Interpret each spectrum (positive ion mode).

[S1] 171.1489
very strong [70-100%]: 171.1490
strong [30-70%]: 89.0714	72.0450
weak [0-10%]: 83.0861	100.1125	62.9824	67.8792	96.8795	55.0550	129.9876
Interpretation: C9H19N2O+; most likely C9H18N2O as [M+H]+. No structure assigned. Estimated probability 0.88. It comes off at 836 s.
Candidates for C9H18N2O [M+H]+, with the chance of each: 3-Cyclohexyl-1,1-dimethylurea, CN(C)C(=O)NC1CCCCC1 (0.27) | other (0.73)

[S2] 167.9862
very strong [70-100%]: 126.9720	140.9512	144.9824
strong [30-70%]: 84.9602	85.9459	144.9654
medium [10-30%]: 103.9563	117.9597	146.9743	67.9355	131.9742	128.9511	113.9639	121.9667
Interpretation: Reads as inorganic or metal-containing ion. Estimated probability 0.80. It comes off at 851 s.

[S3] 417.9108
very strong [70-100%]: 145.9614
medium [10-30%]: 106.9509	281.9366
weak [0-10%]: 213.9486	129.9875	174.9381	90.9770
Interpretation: Reads as inorganic or metal-containing ion. Estimated probability 0.80. It comes off at 839 s.

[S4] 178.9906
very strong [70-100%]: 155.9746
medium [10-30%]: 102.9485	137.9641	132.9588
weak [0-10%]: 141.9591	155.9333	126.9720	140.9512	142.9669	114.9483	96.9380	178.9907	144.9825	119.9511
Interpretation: Reads as inorganic or metal-containing ion. Estimated probability 0.80. It comes off at 853 s.

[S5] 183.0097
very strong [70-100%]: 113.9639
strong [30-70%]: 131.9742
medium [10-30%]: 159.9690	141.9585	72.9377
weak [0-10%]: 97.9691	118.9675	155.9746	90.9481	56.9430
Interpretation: Reads as inorganic or metal-containing ion. Estimated probability 0.80. It comes off at 848 s.

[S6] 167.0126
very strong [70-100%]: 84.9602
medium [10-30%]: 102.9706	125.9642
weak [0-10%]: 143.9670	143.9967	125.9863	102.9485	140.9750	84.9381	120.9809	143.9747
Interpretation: Reads as inorganic or metal-containing ion. Estimated probability 0.80. It comes off at 850 s.

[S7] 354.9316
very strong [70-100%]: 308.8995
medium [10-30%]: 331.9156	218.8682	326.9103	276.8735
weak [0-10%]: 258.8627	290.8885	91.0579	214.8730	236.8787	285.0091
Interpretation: Reads as inorganic or metal-containing ion. Estimated probability 0.80. It comes off at 853 s.

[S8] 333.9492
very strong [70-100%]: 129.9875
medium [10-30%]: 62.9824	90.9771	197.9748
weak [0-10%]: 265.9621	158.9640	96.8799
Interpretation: Reads as inorganic or metal-containing ion. Estimated probability 0.80. It comes off at 835 s.

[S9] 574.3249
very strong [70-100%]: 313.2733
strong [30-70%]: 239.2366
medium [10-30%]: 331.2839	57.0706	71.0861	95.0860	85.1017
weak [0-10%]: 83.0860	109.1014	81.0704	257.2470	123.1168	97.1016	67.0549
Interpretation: Fragment formulas: 331.2839 C19H39O4+, 313.2733 C19H37O3+, 239.2366 C16H31O+, 95.0860 C7H11+, 71.0861 C5H11+, 57.0706 C4H9+. Tentatively the lipid SQMG 16:0 (C25H48O11S, [M+NH4]+). Estimated probability 0.58. It comes off at 845 s.

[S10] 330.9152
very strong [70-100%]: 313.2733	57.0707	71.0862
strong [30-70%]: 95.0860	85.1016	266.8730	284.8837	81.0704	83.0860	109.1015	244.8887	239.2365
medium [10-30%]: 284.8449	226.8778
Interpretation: Reads as inorganic or metal-containing ion. This scan alone may not settle the call. Estimated probability 0.78. It comes off at 850 s.

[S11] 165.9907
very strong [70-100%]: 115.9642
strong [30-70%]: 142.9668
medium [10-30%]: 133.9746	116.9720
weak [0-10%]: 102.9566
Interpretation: Reads as inorganic or metal-containing ion. Estimated probability 0.80. It comes off at 847 s.

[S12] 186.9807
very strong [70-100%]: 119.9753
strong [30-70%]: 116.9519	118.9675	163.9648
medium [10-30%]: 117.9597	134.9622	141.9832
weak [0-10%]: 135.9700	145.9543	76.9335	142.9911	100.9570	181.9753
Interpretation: Reads as inorganic or metal-containing ion. Estimated probability 0.80. It comes off at 846 s.

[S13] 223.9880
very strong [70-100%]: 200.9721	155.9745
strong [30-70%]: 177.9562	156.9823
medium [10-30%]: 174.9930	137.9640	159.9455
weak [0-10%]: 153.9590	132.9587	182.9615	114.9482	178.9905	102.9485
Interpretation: Reads as inorganic or metal-containing ion. Estimated probability 0.80. It comes off at 845 s.

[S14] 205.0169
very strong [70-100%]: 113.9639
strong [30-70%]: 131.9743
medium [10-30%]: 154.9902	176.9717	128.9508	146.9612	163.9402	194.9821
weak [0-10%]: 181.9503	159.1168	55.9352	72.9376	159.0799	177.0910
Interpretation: Reads as inorganic or metal-containing ion. Estimated probability 0.80. It comes off at 855 s.

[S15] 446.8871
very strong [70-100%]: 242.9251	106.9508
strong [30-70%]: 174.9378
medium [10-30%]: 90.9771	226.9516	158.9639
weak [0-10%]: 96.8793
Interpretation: Reads as inorganic or metal-containing ion. Estimated probability 0.80. It comes off at 842 s.

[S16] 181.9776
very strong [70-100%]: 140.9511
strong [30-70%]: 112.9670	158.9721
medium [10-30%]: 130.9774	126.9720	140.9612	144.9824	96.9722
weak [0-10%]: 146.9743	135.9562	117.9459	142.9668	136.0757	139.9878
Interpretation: Reads as inorganic or metal-containing ion. Estimated probability 0.80. It comes off at 853 s.

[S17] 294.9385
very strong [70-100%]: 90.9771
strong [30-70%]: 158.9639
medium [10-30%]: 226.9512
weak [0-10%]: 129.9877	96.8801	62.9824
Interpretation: Reads as inorganic or metal-containing ion. Estimated probability 0.80. It comes off at 841 s.

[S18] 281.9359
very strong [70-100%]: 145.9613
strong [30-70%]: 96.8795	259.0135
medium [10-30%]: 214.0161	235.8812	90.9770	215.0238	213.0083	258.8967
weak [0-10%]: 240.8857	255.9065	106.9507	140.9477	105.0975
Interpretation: Reads as inorganic or metal-containing ion. Estimated probability 0.65. It comes off at 845 s.

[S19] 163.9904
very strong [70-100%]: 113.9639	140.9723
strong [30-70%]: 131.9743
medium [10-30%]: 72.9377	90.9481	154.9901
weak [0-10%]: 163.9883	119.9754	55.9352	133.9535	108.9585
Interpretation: Reads as inorganic or metal-containing ion. Estimated probability 0.80. It comes off at 852 s.

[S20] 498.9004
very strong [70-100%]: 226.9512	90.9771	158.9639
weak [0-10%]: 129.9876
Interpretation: Reads as salt cluster ion (C7H3O10F6Na6+). Estimated probability 0.96. It comes off at 834 s.

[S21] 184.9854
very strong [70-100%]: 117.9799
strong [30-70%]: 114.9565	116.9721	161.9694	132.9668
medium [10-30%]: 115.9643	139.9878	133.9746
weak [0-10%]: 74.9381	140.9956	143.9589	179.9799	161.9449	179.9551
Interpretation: Reads as inorganic or metal-containing ion. Estimated probability 0.80. It comes off at 853 s.

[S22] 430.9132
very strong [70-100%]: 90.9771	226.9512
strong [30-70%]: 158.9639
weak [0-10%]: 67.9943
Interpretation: Reads as salt cluster ion (C6H6O12Na7+). Estimated probability 0.84. It comes off at 837 s.

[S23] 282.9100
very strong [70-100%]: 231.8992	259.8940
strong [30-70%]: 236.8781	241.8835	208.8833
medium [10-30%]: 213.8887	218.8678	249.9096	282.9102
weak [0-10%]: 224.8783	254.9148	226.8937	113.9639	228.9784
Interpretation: Reads as inorganic or metal-containing ion. Estimated probability 0.80. It comes off at 850 s.

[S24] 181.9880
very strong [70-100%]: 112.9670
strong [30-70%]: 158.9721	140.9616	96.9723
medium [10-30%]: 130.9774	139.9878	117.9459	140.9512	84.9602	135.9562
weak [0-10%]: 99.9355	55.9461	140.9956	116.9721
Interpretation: Reads as inorganic or metal-containing ion. Estimated probability 0.80. It comes off at 849 s.

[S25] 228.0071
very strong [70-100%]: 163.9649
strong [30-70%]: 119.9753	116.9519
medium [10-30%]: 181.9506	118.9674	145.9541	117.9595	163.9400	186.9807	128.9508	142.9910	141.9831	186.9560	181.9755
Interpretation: Reads as inorganic or metal-containing ion. Estimated probability 0.80. It comes off at 848 s.

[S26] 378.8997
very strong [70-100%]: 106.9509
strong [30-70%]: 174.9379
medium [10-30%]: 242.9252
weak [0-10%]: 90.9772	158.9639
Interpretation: Reads as inorganic or metal-containing ion. Estimated probability 0.80. It comes off at 841 s.

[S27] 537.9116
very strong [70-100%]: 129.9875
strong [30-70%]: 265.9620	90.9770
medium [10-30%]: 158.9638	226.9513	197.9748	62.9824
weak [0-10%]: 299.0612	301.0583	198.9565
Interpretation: Reads as inorganic or metal-containing ion. Estimated probability 0.80. It comes off at 836 s.

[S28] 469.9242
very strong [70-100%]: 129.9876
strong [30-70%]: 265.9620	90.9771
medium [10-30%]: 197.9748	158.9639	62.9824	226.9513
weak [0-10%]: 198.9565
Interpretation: Reads as inorganic or metal-containing ion. Estimated probability 0.80. It comes off at 837 s.

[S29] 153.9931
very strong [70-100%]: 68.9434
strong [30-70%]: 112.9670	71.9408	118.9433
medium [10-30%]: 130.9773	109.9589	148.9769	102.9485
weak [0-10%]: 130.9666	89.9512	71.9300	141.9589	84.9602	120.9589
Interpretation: Reads as inorganic or metal-containing ion. Estimated probability 0.80. It comes off at 850 s.

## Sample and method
Source given for the study: environmental samples
Extract: PPL solid-phase extraction
Method: laboratory 9
Material: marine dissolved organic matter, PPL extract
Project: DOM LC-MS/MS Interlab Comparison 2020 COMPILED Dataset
